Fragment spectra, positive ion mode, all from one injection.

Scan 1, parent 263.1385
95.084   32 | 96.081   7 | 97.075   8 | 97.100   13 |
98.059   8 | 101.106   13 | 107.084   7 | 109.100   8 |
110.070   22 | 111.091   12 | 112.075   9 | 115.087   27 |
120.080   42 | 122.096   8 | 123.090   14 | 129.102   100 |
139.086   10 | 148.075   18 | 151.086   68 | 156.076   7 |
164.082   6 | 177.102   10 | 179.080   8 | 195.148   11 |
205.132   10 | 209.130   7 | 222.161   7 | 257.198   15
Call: Fragments with one fitting formula: 115.087 C5H11N2O+, 101.106 C5H13N2+, 97.100 C7H13+, 96.081 C6H10N+. Candidate ion formulas, none certain: C14H19N2O3+ (score 0.26, explains 90%). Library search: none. Eluted at 5.3 min.

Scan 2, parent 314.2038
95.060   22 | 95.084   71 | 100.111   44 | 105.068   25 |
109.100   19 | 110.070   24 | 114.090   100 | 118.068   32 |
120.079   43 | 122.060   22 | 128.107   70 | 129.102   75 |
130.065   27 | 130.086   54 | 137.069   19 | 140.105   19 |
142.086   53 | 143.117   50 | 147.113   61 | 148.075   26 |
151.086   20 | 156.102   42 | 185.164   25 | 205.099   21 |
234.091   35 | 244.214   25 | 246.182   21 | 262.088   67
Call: Precursor loses C5H7NO3 to 185.164. Fragments with one fitting formula: 100.111 C6H14N+. Candidate ion formulas, none certain: C15H28N3O4+ (score 0.13, explains 85%). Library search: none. Eluted at 5.3 min.

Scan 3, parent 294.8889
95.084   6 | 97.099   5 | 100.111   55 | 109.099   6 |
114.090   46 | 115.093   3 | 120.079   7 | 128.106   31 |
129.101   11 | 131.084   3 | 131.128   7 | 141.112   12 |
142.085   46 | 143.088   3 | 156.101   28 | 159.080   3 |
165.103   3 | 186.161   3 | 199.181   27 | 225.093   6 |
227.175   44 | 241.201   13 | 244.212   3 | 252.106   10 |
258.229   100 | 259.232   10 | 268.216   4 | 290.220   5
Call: No confident formula. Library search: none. Eluted at 5.3 min.

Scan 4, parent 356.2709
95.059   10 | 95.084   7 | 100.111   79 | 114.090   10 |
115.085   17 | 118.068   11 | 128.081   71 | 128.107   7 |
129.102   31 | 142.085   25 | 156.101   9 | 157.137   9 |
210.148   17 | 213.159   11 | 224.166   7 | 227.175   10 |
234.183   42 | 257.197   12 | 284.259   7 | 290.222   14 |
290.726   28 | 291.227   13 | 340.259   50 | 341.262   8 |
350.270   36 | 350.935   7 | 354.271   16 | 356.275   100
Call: Fragments with one fitting formula: 115.085 C5H11N2O+, 100.111 C6H14N+. No confident formula. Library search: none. Eluted at 5.3 min.

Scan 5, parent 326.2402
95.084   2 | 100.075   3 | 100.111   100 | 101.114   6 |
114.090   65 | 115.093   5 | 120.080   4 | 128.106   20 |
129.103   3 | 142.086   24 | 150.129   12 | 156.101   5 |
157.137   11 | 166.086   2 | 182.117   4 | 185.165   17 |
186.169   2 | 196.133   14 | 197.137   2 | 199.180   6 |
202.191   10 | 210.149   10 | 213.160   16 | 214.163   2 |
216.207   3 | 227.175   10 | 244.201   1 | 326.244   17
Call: Fragments with one fitting formula: 100.111 C6H14N+. Candidate ion formulas, none certain: C17H32N3O3+ (score 0.25, explains 84%). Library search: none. Eluted at 5.4 min.

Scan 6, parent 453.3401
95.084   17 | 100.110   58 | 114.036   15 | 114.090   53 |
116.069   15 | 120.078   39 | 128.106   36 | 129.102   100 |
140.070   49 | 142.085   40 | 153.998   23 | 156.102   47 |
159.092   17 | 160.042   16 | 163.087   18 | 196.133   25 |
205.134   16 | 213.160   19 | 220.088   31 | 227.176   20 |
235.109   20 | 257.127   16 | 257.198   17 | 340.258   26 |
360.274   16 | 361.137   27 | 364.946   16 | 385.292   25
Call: Best ion formula, uncertain: C24H45N4O4+. This spectrum alone may not be enough to confirm it. Eluted at 5.4 min.
Structure candidates for C24H44N4O4 [M+H]+, most likely first: 0.20 O=C1CCCCC(=O)NCCCCCCNC(=O)CCCCC(=O)NCCCCCCN1; 0.80 other
Assigned peaks: m/z 385.292 C23H37N4O+ loss of CH8O3; m/z 257.198 C12H25N4O2+ loss of C12H20O2; m/z 235.109 C17H15O+; m/z 205.134 C12H17N2O+; m/z 196.133 C11H18NO2+; m/z 163.087 C9H11N2O+; m/z 159.092 C10H11N2+; m/z 156.102 C8H14NO2+; m/z 142.085 C7H12NO2+; m/z 140.070 C7H10NO2+; m/z 129.102 C6H13N2O+; m/z 128.106 C7H14NO+; m/z 120.078 C8H10N+; m/z 114.090 C6H12NO+; m/z 100.110 C6H14N+; m/z 95.084 C7H11+

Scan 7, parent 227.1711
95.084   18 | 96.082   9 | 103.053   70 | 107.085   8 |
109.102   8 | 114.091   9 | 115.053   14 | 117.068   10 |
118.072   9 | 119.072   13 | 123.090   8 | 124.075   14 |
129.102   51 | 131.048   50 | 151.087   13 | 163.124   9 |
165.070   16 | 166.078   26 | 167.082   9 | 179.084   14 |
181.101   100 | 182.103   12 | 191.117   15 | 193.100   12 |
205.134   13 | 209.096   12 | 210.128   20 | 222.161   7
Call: No confident formula. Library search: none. Eluted at 5.4 min.

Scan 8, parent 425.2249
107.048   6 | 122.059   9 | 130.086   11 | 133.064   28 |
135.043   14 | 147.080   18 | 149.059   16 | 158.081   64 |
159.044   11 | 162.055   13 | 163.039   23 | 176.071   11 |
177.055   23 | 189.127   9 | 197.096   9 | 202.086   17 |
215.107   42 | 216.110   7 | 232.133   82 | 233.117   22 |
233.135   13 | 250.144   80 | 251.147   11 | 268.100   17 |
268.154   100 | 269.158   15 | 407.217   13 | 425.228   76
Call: Precursor loses H2O to 407.217. Candidate ion formulas, none certain: C21H33N2O7+ (score 0.43, explains 96%). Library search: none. Eluted at 5.4 min.

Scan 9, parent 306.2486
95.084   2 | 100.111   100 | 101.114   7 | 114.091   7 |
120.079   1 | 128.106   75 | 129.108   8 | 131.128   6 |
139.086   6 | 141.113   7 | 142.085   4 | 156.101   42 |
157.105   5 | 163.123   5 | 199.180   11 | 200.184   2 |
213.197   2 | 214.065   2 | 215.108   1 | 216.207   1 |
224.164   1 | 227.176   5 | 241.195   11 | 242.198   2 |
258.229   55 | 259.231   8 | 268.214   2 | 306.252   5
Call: Fragments with one fitting formula: 131.128 C5H15N4+, 100.111 C6H14N+. No confident formula. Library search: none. Eluted at 5.4 min.

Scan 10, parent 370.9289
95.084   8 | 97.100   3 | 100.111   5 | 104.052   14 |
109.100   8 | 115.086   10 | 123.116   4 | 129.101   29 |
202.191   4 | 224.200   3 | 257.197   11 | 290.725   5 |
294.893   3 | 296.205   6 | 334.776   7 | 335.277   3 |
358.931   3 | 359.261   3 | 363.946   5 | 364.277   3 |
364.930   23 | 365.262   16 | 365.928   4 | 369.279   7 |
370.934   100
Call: Fragments with one fitting formula: 115.086 C5H11N2O+, 100.111 C6H14N+, 97.100 C7H13+. No confident formula. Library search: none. Eluted at 5.4 min.

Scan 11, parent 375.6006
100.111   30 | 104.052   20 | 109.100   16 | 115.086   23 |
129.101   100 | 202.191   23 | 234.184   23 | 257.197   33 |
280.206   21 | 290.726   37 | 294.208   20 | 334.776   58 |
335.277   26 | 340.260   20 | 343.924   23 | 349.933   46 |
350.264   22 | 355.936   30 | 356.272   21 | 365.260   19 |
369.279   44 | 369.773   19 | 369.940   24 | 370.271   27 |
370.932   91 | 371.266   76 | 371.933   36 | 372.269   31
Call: Fragments with one fitting formula: 115.086 C5H11N2O+, 100.111 C6H14N+. No confident formula. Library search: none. Eluted at 5.4 min.

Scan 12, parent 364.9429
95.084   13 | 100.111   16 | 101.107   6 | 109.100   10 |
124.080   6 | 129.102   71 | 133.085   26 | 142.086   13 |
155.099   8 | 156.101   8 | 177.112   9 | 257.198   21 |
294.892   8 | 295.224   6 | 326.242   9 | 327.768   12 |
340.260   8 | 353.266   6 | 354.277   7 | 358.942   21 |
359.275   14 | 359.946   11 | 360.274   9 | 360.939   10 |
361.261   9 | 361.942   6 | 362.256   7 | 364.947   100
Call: Fragments with one fitting formula: 101.107 C5H13N2+, 100.111 C6H14N+. No confident formula. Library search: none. Eluted at 5.5 min.

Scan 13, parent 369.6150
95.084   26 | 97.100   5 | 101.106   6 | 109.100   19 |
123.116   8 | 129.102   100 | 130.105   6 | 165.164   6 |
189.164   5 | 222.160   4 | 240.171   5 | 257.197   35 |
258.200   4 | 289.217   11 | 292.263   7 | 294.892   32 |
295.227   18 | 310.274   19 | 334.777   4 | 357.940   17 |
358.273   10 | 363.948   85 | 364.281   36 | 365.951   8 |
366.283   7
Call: Fragments with one fitting formula: 165.164 C12H21+, 101.106 C5H13N2+. No confident formula. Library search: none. Eluted at 5.5 min.

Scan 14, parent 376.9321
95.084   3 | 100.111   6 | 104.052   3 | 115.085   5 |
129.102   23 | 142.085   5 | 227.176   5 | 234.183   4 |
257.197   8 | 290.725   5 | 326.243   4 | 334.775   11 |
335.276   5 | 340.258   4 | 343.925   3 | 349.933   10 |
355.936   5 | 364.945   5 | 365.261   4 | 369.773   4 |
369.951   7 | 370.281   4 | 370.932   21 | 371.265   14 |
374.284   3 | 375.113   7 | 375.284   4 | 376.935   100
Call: Fragments with one fitting formula: 115.085 C5H11N2O+, 100.111 C6H14N+. No confident formula. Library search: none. Eluted at 5.5 min.

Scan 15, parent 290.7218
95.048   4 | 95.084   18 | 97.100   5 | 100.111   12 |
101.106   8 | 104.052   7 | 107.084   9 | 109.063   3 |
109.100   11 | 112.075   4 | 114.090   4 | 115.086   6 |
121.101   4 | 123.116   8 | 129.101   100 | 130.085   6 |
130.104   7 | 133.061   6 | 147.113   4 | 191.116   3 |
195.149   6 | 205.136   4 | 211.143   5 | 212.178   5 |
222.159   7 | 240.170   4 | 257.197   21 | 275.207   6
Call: No confident formula. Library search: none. Eluted at 5.5 min.

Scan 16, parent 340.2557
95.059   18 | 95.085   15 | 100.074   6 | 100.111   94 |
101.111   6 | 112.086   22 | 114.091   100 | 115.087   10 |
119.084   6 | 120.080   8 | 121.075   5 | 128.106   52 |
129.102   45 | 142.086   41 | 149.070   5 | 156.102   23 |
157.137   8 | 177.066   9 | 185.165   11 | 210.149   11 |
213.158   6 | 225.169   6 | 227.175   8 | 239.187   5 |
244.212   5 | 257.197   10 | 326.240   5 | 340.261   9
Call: Fragments with one fitting formula: 115.087 C5H11N2O+, 100.111 C6H14N+. Candidate ion formulas, none certain: C18H34N3O3+ (score 0.29, explains 94%). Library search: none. Eluted at 5.5 min.

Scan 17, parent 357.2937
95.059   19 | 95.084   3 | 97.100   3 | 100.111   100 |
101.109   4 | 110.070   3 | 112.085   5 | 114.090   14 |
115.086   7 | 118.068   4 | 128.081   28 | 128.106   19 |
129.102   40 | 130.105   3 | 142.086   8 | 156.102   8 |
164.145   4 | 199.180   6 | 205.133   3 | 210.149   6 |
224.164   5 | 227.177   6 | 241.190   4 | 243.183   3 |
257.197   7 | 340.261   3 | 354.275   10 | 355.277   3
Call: Fragments with one fitting formula: 115.086 C5H11N2O+, 100.111 C6H14N+. No confident formula. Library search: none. Eluted at 5.6 min.

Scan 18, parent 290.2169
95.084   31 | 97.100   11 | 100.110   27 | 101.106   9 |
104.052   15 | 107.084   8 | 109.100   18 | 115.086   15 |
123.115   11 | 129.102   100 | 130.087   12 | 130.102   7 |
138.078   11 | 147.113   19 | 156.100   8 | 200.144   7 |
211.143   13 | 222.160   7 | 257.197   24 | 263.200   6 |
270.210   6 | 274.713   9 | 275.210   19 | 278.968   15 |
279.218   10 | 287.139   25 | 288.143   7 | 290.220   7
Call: Fragments with one fitting formula: 115.086 C5H11N2O+, 101.106 C5H13N2+, 100.110 C6H14N+, 97.100 C7H13+. No confident formula. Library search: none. Eluted at 5.6 min.

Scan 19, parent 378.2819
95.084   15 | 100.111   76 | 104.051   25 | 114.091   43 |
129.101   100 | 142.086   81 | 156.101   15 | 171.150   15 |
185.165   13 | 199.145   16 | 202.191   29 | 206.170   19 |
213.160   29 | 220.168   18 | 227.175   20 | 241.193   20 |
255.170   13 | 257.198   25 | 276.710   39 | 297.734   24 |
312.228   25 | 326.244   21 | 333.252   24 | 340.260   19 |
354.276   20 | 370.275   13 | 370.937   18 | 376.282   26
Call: Fragments with one fitting formula: 100.111 C6H14N+. No confident formula. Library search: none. Eluted at 5.6 min.

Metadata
Source: Photorhabdus or Xenorhabdus
Acquired on: impact
Study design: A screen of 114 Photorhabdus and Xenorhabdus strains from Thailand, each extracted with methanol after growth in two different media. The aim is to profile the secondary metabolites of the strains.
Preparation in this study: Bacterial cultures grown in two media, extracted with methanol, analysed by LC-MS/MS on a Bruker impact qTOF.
This injection: method: Bruker impact qTOF LC-MS/MS; material: bacterial culture extract; extract: methanol
Title: PhotoXeno Thai screen
Keywords: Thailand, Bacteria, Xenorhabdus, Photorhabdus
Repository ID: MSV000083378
